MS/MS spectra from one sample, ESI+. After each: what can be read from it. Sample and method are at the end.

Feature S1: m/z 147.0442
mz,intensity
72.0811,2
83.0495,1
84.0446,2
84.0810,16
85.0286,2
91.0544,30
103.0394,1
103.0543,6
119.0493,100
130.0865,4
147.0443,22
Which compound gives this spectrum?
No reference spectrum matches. Formula: undetermined. Precursor loses CO to 119.0493. Fragments with one fitting formula: 103.0543 C8H7+, 91.0544 C7H7+, 84.0810 C5H10N+. Possible markers: 91.0544 (benzyl or tropylium), 84.0810 (lysine or pipecolate immonium). It comes off at 2.1 min.

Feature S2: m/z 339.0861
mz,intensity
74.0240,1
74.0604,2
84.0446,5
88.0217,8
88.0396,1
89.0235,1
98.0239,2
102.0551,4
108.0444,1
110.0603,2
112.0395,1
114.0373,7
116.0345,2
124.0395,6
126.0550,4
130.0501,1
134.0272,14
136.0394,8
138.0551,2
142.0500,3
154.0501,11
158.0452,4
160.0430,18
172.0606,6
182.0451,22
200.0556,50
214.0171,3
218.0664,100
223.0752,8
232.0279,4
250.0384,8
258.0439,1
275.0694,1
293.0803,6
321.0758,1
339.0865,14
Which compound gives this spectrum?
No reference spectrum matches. Formula candidates: C11H19N2O8S+, score 0.88. The first would be C11H18N2O8S as [M+H]+. Under C11H19N2O8S+: assigned ions: 293.0803 C10H17N2O6S+, 250.0384 C8H12NO6S+, 223.0752 C7H15N2O4S+, 218.0664 C8H12NO6+, 200.0556 C8H10NO5+, 182.0451 C8H8NO4+, 172.0606 C7H10NO4+, 160.0430 C6H10NO2S+, 154.0501 C7H8NO3+, 136.0394 C7H6NO2+, 134.0272 C4H8NO2S+, 124.0395 C6H6NO2+, 114.0373 C5H8NS+, 88.0217 C3H6NS+, 84.0446 C4H6NO+. It comes off at 2.6 min.

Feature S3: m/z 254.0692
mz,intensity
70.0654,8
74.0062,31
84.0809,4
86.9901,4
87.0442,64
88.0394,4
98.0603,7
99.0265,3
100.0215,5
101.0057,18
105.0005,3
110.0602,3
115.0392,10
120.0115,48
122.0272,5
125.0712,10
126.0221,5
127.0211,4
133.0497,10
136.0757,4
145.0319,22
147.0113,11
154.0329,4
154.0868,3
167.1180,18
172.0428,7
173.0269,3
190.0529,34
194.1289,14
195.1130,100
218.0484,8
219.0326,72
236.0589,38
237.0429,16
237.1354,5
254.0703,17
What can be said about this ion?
Ion formula probably C8H16NO6S+. It comes off at 1.6 min.
Structure candidates for C8H15NO6S [M+H]+, most likely first: NC(CSCC1OC(O)C(O)C1O)C(=O)O 0.30; other 0.70
Peak assignments: 70.0654 C4H8N+; 74.0062 C2H4NS+; 87.0442 C4H7O2+; 88.0394 C3H6NO2+; 98.0603 C5H8NO+; 100.0215 C4H6NS+; 101.0057 C4H5OS+; 115.0392 C5H7O3+; 120.0115 C3H6NO2S+; 122.0272 C3H8NO2S+; 126.0221 C2H8NO3S+; 133.0497 C5H9O4+; 145.0319 C6H9O2S+; 147.0113 C5H7O3S+; 172.0428 C7H10NO2S+ loss of CH6O4; 190.0529 C7H12NO3S+ loss of CH2O2 + H2O; 218.0484 C8H12NO4S+ loss of 2 H2O; 219.0326 C8H11O5S+ loss of H2O + NH3; 236.0589 C8H14NO5S+ loss of H2O; 237.0429 C8H13O6S+ loss of NH3; 254.0703 precursor

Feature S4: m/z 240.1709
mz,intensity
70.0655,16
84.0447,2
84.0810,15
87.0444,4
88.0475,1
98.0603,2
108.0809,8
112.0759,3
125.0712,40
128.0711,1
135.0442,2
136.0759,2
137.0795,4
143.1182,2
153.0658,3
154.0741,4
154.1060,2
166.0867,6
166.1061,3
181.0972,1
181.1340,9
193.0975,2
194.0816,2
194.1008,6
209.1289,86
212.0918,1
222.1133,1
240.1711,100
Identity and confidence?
Ion C12H22N3O2+, likely [M+H]+ of C12H21N3O2; structure open. Likely class: Carboxylic acids and derivatives. It comes off at 2.2 min.
Peak assignments: 70.0655 C4H8N+; 84.0810 C5H10N+; 87.0444 C4H7O2+; 108.0809 C7H10N+; 125.0712 C6H9N2O+; 166.0867 C9H12NO2+ loss of C3H10N2; 181.1340 C10H17N2O+ loss of C2H5NO; 209.1289 C11H17N2O2+ loss of CH5N; 240.1711 precursor

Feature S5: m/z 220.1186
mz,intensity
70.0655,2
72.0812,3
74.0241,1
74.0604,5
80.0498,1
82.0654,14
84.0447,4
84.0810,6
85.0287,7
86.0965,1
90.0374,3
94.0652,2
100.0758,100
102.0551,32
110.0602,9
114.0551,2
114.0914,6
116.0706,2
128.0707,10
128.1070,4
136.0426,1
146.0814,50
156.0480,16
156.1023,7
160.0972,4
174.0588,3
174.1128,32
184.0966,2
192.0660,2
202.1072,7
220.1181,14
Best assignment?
Tentatively CC(C)C(NC(C(=O)O)C(C)O)C(=O)O or a related isomer (C9H17NO5, [M+H]+). Likely class: Carboxylic acids and derivatives. It comes off at 2.5 min.
Structure candidates for C9H17NO5 [M+H]+, most likely first: CC(C)C(NC(C(=O)O)C(C)O)C(=O)O 0.25; CCCC(NC(C(=O)O)C(C)O)C(=O)O (in silico) 0.03; other 0.72
Peak assignments: 74.0604 C3H8NO+; 82.0654 C5H8N+; 84.0447 C4H6NO+; 84.0810 C5H10N+; 85.0287 C4H5O2+; 100.0758 C5H10NO+; 102.0551 C4H8NO2+; 110.0602 C6H8NO+; 114.0914 C6H12NO+; 128.0707 C6H10NO2+ loss of C3H8O3; 146.0814 C6H12NO3+ loss of C3H6O2; 156.1023 C8H14NO2+ loss of CH2O2 + H2O; 160.0972 C7H14NO3+ loss of C2H4O2; 174.1128 C8H16NO3+ loss of CH2O2; 202.1072 C9H16NO4+ loss of H2O; 220.1181 precursor

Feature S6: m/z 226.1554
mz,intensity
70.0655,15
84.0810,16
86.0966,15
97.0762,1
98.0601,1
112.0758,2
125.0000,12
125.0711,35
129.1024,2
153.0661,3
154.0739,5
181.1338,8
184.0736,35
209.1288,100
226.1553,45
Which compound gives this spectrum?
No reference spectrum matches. Formula: undetermined. Precursor loses NH3 to 209.1288. Fragments with one fitting formula: 125.0711 C6H9N2O+, 86.0966 C5H12N+, 84.0810 C5H10N+, 70.0655 C4H8N+. Possible markers: 84.0810 (lysine or pipecolate immonium), 70.0655 (proline immonium). It comes off at 1.7 min.

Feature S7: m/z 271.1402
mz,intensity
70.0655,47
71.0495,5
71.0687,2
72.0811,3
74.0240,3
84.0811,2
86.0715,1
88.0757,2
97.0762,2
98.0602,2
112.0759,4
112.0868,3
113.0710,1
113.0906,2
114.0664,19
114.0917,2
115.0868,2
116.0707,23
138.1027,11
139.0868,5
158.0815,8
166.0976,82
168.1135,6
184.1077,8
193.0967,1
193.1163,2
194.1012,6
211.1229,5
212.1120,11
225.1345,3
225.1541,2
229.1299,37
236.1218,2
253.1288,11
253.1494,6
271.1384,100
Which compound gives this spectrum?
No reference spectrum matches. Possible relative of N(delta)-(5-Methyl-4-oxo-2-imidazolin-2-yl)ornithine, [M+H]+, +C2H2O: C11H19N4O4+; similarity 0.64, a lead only. Formula candidates: C11H19N4O4+, score 0.90. The first would be C11H18N4O4 as [M+H]+. Under C11H19N4O4+: assigned ions: 253.1288 C11H17N4O3+, 229.1299 C9H17N4O3+, 225.1345 C10H17N4O2+, 184.1077 C8H14N3O2+, 168.1135 C8H14N3O+, 166.0976 C8H12N3O+, 158.0815 C7H12NO3+, 139.0868 C7H11N2O+, 138.1027 C7H12N3+, 116.0707 C5H10NO2+, 114.0664 C4H8N3O+, 112.0759 C6H10NO+, 71.0495 C4H7O+, 70.0655 C4H8N+. Precursor loses H2O to 253.1288, C2H2O to 229.1299. It comes off at 1.7 min.

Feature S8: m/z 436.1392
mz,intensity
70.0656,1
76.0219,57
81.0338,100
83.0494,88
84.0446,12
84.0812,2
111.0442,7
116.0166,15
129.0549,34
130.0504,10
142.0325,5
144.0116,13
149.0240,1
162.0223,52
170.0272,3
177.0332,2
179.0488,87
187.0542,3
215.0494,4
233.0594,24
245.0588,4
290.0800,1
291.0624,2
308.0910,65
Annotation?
Ion formula probably C16H26N3O9S+. Likely class: Carboxylic acids and derivatives. It comes off at 2.0 min.
Peak assignments: 76.0219 C2H6NS+; 81.0338 C5H5O+; 83.0494 C5H7O+; 84.0446 C4H6NO+; 111.0442 C6H7O2+; 116.0166 C4H6NOS+; 129.0549 C6H9O3+; 130.0504 C5H8NO3+; 142.0325 C6H8NOS+; 144.0116 C5H6NO2S+; 162.0223 C5H8NO3S+; 233.0594 C8H13N2O4S+; 308.0910 C10H18N3O6S+

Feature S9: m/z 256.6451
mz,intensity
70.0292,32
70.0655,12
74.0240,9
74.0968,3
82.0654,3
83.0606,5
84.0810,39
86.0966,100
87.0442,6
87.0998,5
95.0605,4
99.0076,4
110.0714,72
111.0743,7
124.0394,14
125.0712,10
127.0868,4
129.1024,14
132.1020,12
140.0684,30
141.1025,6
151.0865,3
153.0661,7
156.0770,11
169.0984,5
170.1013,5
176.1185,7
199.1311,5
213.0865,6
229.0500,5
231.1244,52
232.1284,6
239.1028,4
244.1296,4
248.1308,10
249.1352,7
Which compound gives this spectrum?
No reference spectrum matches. Formula: undetermined. It comes off at 1.8 min.

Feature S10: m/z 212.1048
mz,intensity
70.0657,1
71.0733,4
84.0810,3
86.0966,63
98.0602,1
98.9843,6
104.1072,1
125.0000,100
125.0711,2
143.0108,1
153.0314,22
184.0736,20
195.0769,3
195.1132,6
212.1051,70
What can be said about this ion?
[M]+ of C7H19NO4P, probably 2-[ethoxy(hydroxy)phosphoryl]oxyethyl-trimethylazanium, CCOP(=O)(O)OCC[N+](C)(C)C. It comes off at 1.5 min.
Structure candidates for C7H19NO4P [M]+, most likely first: 2-[ethoxy(hydroxy)phosphoryl]oxyethyl-trimethylazanium, CCOP(=O)(O)OCC[N+](C)(C)C 0.77; other 0.23
Peak assignments: 86.0966 C5H12N+; 98.9843 H4O4P+; 125.0000 C2H6O4P+ loss of C5H13N; 153.0314 C4H10O4P+ loss of C3H9N; 184.0736 C5H15NO4P+ phosphocholine head group; 212.1051 precursor

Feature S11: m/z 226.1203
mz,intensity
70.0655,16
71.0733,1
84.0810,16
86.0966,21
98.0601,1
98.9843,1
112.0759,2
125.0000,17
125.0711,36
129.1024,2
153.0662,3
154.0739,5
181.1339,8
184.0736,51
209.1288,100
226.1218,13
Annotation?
Ion formula probably C8H21NO4P+. The call may need more than this one scan. It comes off at 1.7 min.

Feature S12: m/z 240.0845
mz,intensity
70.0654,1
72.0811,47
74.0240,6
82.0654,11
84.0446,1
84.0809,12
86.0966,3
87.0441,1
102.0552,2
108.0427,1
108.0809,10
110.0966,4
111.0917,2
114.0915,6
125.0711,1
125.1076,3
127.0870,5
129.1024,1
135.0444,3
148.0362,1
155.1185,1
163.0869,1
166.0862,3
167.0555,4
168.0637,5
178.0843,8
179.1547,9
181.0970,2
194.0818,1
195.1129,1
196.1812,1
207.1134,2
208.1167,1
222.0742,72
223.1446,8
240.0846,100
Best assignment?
Ion C9H15NNaO5+, likely [M+Na]+ of C9H15NO5; structure open. Likely class: Carboxylic acids and derivatives. This ion alone may not settle the call. It comes off at 1.8 min.
Peak assignments: 72.0811 C4H10N+; 74.0240 C2H4NO2+; 82.0654 C5H8N+; 84.0809 C5H10N+; 86.0966 C5H12N+; 108.0809 C7H10N+; 110.0966 C7H12N+; 114.0915 C6H12NO+; 168.0637 C6H11NNaO3+ loss of C3H4O2; 178.0843 C8H13NNaO2+ loss of CH2O3; 222.0742 C9H13NNaO4+ loss of H2O; 240.0846 precursor

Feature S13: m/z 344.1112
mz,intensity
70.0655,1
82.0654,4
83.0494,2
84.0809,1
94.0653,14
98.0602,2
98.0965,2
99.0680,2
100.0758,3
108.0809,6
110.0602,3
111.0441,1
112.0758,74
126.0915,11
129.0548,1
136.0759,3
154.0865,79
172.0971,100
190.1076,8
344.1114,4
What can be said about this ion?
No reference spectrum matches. Formula candidates: C11H23NO9P+, score 0.66; C16H19NNaO6+, score 0.09. Under C11H23NO9P+: fragment formulas: 190.1076 C8H16NO4+, 172.0971 C8H14NO3+, 154.0865 C8H12NO2+, 126.0915 C7H12NO+, 112.0758 C6H10NO+, 108.0809 C7H10N+, 94.0653 C6H8N+. It comes off at 1.7 min.

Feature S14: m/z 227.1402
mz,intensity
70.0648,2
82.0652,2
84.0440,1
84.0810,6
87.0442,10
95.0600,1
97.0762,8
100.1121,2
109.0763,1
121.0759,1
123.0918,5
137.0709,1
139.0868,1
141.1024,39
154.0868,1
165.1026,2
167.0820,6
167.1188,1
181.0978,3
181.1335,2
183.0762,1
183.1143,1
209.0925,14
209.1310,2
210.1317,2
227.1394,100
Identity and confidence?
Ion formula probably C11H19N2O3+. The call may need more than this one scan. It comes off at 2.5 min.
Peak assignments: 70.0648 C4H8N+; 82.0652 C5H8N+; 84.0810 C5H10N+; 87.0442 C4H7O2+; 97.0762 C5H9N2+; 100.1121 C6H14N+; 123.0918 C7H11N2+; 141.1024 C7H13N2O+ loss of C4H6O2; 165.1026 C9H13N2O+ loss of C2H6O2; 167.0820 C8H11N2O2+ loss of C3H8O; 181.0978 C9H13N2O2+ loss of C2H6O; 181.1335 C10H17N2O+ loss of CH2O2; 227.1394 precursor

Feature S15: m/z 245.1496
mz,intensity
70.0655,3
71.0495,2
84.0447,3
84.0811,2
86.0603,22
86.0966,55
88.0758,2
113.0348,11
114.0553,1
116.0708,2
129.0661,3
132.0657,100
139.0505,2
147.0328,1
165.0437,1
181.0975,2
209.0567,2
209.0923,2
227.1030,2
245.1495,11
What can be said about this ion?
Tentatively CC(C)CC(N)C(=O)N1CC(O)CC1C(=O)O or a related isomer (C11H20N2O4, [M+H]+). Likely class: Carboxylic acids and derivatives. It comes off at 2.3 min.
Structure candidates for C11H20N2O4 [M+H]+, most likely first: CC(C)CC(N)C(=O)N1CC(O)CC1C(=O)O 0.69; isoleucyl-hydroxyproline, CCC(C)C(N)C(=O)N1CC(O)CC1C(=O)O 0.13; other 0.18
Peak assignments: 86.0603 C4H8NO+; 86.0966 C5H12N+; 113.0348 C4H5N2O2+; 132.0657 C5H10NO3+; 245.1495 precursor

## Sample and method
Source: Penicillium
Instrument: Q Exactive
Preparation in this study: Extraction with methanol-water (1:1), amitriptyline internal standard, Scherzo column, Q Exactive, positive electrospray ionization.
Time: 24 h
Method: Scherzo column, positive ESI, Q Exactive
Extract: methanol-water (1:1)
Material: fungal Mycelia
Study: Tomato Endophyte Positive Mode
MassIVE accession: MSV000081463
